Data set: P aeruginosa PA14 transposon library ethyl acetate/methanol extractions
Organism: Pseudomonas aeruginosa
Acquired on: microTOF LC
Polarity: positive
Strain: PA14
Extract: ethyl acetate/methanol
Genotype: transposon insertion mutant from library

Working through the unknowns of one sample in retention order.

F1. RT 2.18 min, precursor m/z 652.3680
207.1036 = 515
208.1054 = 1320
209.0930 = 545 C10H13N2O3+
217.1143 = 2360
276.1773 = 570
314.1701 = 10000
315.1757 = 935
322.1777 = 1070
339.2034 = 1696
634.3546 = 720 C30H48N7O8+
Likely formula C30H49N7O9 ([M+H]+, ion C30H50N7O9+). Likely class: Polypeptides.
Possible structures for C30H49N7O9 [M+H]+ (probability): 0.13 CC(C)CC(NC(=O)C1CCCN1C(=O)C(N)CCC(N)=O)C(=O)N1CCCC1C(=O)N1CCCC1C(=O)NC(C(=O)O)C(C)O (in silico); 0.87 none of these

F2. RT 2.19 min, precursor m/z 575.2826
120.0789 = 1742
198.1251 = 1715
217.1296 = 10000 C8H17N4O3+
218.1380 = 2085
226.1160 = 4170
244.1314 = 2322
245.1324 = 3140 C19H17+
331.1601 = 3245
428.2133 = 8652
430.2143 = 1820
Tentative composition C27H39N6O8+.
Possible structures for C27H38N6O8 [M+H]+ (probability): 0.31 NC(=O)CCC(NC(=O)C1CCCN1C(=O)C1CCCN1C(=O)C(N)Cc1ccccc1)C(=O)NC(CO)C(=O)O; 0.69 none of these

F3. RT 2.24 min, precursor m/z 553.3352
147.0767 = 1392 C5H11N2O3+
183.1487 = 1974 C10H19N2O+
211.1437 = 3376 C11H19N2O2+
227.1060 = 604
244.1300 = 10000 C10H18N3O4+
245.1301 = 1261
310.2107 = 587
407.2621 = 400
[M+H]+ of C26H44N6O7; a weak lead is CC(C)CC(N)C(=O)N1CCCC1C(=O)NC(C(=O)N1CCCC1C(=O)NC(CCC(N)=O)C(=O)O)C(C)C or something close to it.
Possible structures for C26H44N6O7 [M+H]+ (probability): 0.54 CC(C)CC(N)C(=O)N1CCCC1C(=O)NC(C(=O)N1CCCC1C(=O)NC(CCC(N)=O)C(=O)O)C(C)C; 0.07 CCC(C)C(N)C(=O)N1CCCC1C(=O)NC(C(=O)N1CCCC1C(=O)NC(CCC(N)=O)C(=O)O)C(C)C (in silico); 0.39 none of these

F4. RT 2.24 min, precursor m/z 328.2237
70.0639 = 988 C4H8N+
86.0979 = 582 C5H12N+
116.0739 = 519
169.1325 = 671 C9H17N2O+
183.1490 = 2329 C10H19N2O+
213.1192 = 823
215.1380 = 10000 C10H19N2O3+
216.1432 = 1379
229.1518 = 3442
276.1761 = 785
[M+H]+ of C16H29N3O4; a weak lead is CCC(C)C(NC(=O)C1CCCN1C(=O)C(N)C(C)C)C(=O)O or something close to it.
Possible structures for C16H29N3O4 [M+H]+ (probability): 0.30 Ile-Pro-Val, CCC(C)C(N)C(=O)N1CCCC1C(=O)NC(C(=O)O)C(C)C; 0.11 Diprotin B, CC(C)CC(NC(=O)C1CCCN1C(=O)C(N)C(C)C)C(=O)O; 0.07 Leu-Pro-Val, CC(C)CC(N)C(=O)N1CCCC1C(=O)NC(C(=O)O)C(C)C; 0.05 CCC(C)C(NC(=O)C1CCCN1C(=O)C(N)C(C)C)C(=O)O; 0.47 none of these

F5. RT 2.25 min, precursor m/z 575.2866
120.0813 = 2769 C8H10N+
217.1295 = 5601 C8H17N4O3+
226.1197 = 2424 C10H16N3O3+
244.1266 = 3455
245.1282 = 2274 C14H17N2O2+
314.1474 = 1760
331.1516 = 4849
428.2166 = 10000
429.2235 = 1974
447.2546 = 1974
[M+H]+ of C27H38N6O8; a weak lead is NC(=O)CCC(NC(=O)C1CCCN1C(=O)C1CCCN1C(=O)C(N)Cc1ccccc1)C(=O)NC(CO)C(=O)O or something close to it. Likely class: Polypeptides. A better scan would help confirm this.
Possible structures for C27H38N6O8 [M+H]+ (probability): 0.66 NC(=O)CCC(NC(=O)C1CCCN1C(=O)C1CCCN1C(=O)C(N)Cc1ccccc1)C(=O)NC(CO)C(=O)O; 0.34 none of these

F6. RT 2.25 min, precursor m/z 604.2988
169.1315 = 8799
197.1295 = 6255 C10H17N2O2+
227.1026 = 6230 C10H15N2O4+
233.1270 = 9346
244.1276 = 4207
261.1251 = 10000
326.1694 = 8853
360.1909 = 4836
441.2346 = 4043
489.2357 = 5737 C24H33N4O7+
Likely formula C29H41N5O9 ([M+H]+, ion C29H42N5O9+). A better scan would help confirm this.
Possible structures for C29H41N5O9 [M+H]+ (probability): 0.52 beta-casochemotide-1, CC(C)C(NC(=O)C1CCCN1C(=O)C(N)Cc1ccc(O)cc1)C(=O)NC(CCC(=O)O)C(=O)N1CCCC1C(=O)O; 0.48 none of these

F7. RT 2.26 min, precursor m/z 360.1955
70.0629 = 1569
98.0673 = 1372
138.0863 = 1111 C3H12N3O3+
167.0747 = 1372 C6H15O3S+
181.0912 = 1177
184.0798 = 1078 C9H14NOS+
199.1127 = 1177 C14H15O+
201.1112 = 1144 C10H17O4+
229.1551 = 10000 C11H21N2O3+
257.0803 = 1307
Tentative composition C16H30N3O4S+.
Possible structures for C16H29N3O4S [M+H]+ (probability): 0.20 Met-Pro-Leu, CSCCC(N)C(=O)N1CCCC1C(=O)NC(CC(C)C)C(=O)O; 0.13 Met-Pro-Ile, CCC(C)C(NC(=O)C1CCCN1C(=O)C(N)CCSC)C(=O)O; 0.09 CSCCC(N)C(=O)N1CCC(C(=O)NC(C(=O)O)C(C)C)CC1; 0.03 Leu-Pro-Met, CSCCC(NC(=O)C1CCCN1C(=O)C(N)CC(C)C)C(=O)O; 0.55 none of these

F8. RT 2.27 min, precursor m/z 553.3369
147.0768 = 1472 C5H11N2O3+
183.1495 = 1313 C10H19N2O+
211.1447 = 2317 C11H19N2O2+
227.1015 = 438
244.1309 = 10000
245.1322 = 1400
310.2118 = 383
343.1980 = 311
553.3323 = 303 C26H45N6O7+ precursor
[M+H]+ of C26H44N6O7; a weak lead is CC(C)CC(N)C(=O)N1CCCC1C(=O)NC(C(=O)N1CCCC1C(=O)NC(CCC(N)=O)C(=O)O)C(C)C or something close to it.
Possible structures for C26H44N6O7 [M+H]+ (probability): 0.54 CC(C)CC(N)C(=O)N1CCCC1C(=O)NC(C(=O)N1CCCC1C(=O)NC(CCC(N)=O)C(=O)O)C(C)C; 0.07 CCC(C)C(N)C(=O)N1CCCC1C(=O)NC(C(=O)N1CCCC1C(=O)NC(CCC(N)=O)C(=O)O)C(C)C (in silico); 0.39 none of these

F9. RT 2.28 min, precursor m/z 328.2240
70.0635 = 2042 C4H8N+
147.0813 = 468 C10H11O+
169.1375 = 1000
183.1488 = 734 C10H19N2O+
208.1021 = 436
215.1393 = 10000 C10H19N2O3+
216.1397 = 1191
229.1569 = 1320
232.1067 = 425
276.1722 = 479 C15H22N3O2+
[M+H]+ of C16H29N3O4; a weak lead is CCC(C)C(NC(=O)C1CCCN1C(=O)C(N)C(C)C)C(=O)O or something close to it.
Possible structures for C16H29N3O4 [M+H]+ (probability): 0.29 Ile-Pro-Val, CCC(C)C(N)C(=O)N1CCCC1C(=O)NC(C(=O)O)C(C)C; 0.10 Leu-Pro-Val, CC(C)CC(N)C(=O)N1CCCC1C(=O)NC(C(=O)O)C(C)C; 0.03 CCC(C)C(NC(=O)C1CCCN1C(=O)C(N)C(C)C)C(=O)O; 0.58 none of these

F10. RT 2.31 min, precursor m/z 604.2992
136.0752 = 2974 C8H10NO+
169.1326 = 6748 C9H17N2O+
197.1287 = 4929 C10H17N2O2+
227.1036 = 7798 C10H15N2O4+
233.1287 = 4756 C13H17N2O2+
261.1219 = 10000
326.1688 = 8154
360.1905 = 4053
441.2354 = 2040
489.2320 = 5254 C24H33N4O7+
[M+H]+ of C29H41N5O9; a weak lead is beta-casochemotide-1, CC(C)C(NC(=O)C1CCCN1C(=O)C(N)Cc1ccc(O)cc1)C(=O)NC(CCC(=O)O)C(=O)N1CCCC1C(=O)O or something close to it. A better scan would help confirm this.
Possible structures for C29H41N5O9 [M+H]+ (probability): 0.55 beta-casochemotide-1, CC(C)C(NC(=O)C1CCCN1C(=O)C(N)Cc1ccc(O)cc1)C(=O)NC(CCC(=O)O)C(=O)N1CCCC1C(=O)O; 0.45 none of these

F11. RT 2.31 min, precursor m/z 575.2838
120.0809 = 3362 C8H10N+
198.1219 = 1393
216.0958 = 2316
217.1325 = 8081 C13H17N2O+
226.1169 = 3477
234.1060 = 1653 C8H16N3O5+
245.1293 = 5728 C14H17N2O2+
314.1406 = 1661
331.1628 = 6025
428.2134 = 10000
[M+H]+ of C27H38N6O8; a weak lead is NC(=O)CCC(NC(=O)C1CCCN1C(=O)C1CCCN1C(=O)C(N)Cc1ccccc1)C(=O)NC(CO)C(=O)O or something close to it. Likely class: Polypeptides. A better scan would help confirm this.
Possible structures for C27H38N6O8 [M+H]+ (probability): 0.68 NC(=O)CCC(NC(=O)C1CCCN1C(=O)C1CCCN1C(=O)C(N)Cc1ccccc1)C(=O)NC(CO)C(=O)O; 0.32 none of these

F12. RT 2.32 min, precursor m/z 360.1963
70.0648 = 1840 C4H8N+
110.0719 = 864 C5H8N3+
117.0743 = 752 C6H13S+
120.0820 = 1120 C8H10N+
132.0954 = 1120
181.0996 = 896
229.1519 = 10000 C11H21N2O3+
230.1559 = 1488
247.1166 = 1855 C15H19OS+
263.1324 = 1008 C12H23O4S+
Likely formula C16H29N3O4S ([M+H]+, ion C16H30N3O4S+).
Possible structures for C16H29N3O4S [M+H]+ (probability): 0.38 Met-Pro-Ile, CCC(C)C(NC(=O)C1CCCN1C(=O)C(N)CCSC)C(=O)O; 0.11 Met-Pro-Leu, CSCCC(N)C(=O)N1CCCC1C(=O)NC(CC(C)C)C(=O)O; 0.06 CSCCC(N)C(=O)N1CCC(C(=O)NC(C(=O)O)C(C)C)CC1; 0.04 CSCCC(N)C(=O)NCC1CCC(C(=O)NC(C)C(=O)O)CC1; 0.41 none of these

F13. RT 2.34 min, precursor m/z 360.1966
70.0626 = 1236
86.0979 = 321
104.0504 = 831 C7H6N+
120.0797 = 490 C8H10N+
181.0919 = 529
184.1489 = 381
201.1042 = 554 C9H17N2OS+
217.1336 = 400 C13H17N2O+
229.1538 = 10000 C11H21N2O3+
230.1588 = 1848
Likely formula C16H29N3O4S ([M+H]+, ion C16H30N3O4S+).
Possible structures for C16H29N3O4S [M+H]+ (probability): 0.26 Met-Pro-Ile, CCC(C)C(NC(=O)C1CCCN1C(=O)C(N)CCSC)C(=O)O; 0.21 Met-Pro-Leu, CSCCC(N)C(=O)N1CCCC1C(=O)NC(CC(C)C)C(=O)O; 0.53 none of these

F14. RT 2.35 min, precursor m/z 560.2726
70.0638 = 382
120.0814 = 864 C8H10N+
141.1016 = 1201 C7H13N2O+
169.0973 = 2690 C8H13N2O2+
217.1328 = 1041 C13H17N2O+
245.1135 = 10000 C10H17N2O5+
246.1149 = 1293
298.1572 = 496
316.1641 = 694
392.1790 = 531
[M+H]+ of C27H37N5O8; probably CC(N)C(=O)N1CCCC1C(=O)NC(Cc1ccccc1)C(=O)N1CCCC1C(=O)NC(CCC(=O)O)C(=O)O or a near isomer. Likely class: Polypeptides.
Possible structures for C27H37N5O8 [M+H]+ (probability): 0.76 CC(N)C(=O)N1CCCC1C(=O)NC(Cc1ccccc1)C(=O)N1CCCC1C(=O)NC(CCC(=O)O)C(=O)O; 0.24 none of these

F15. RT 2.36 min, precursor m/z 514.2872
70.0638 = 1700 C4H8N+
155.0852 = 2996 C12H11+
187.0645 = 3477
211.1384 = 1675 C6H19N4O4+
229.1556 = 10000 C11H21N2O3+
241.1130 = 2107 C6H17N4O6+
244.1251 = 1954 C5H18N5O6+
284.1227 = 7817
302.1393 = 1700
415.2159 = 6650 C18H31N4O7+
Likely formula C23H39N5O8 ([M+H]+, ion C23H40N5O8+). A better scan would help confirm this.
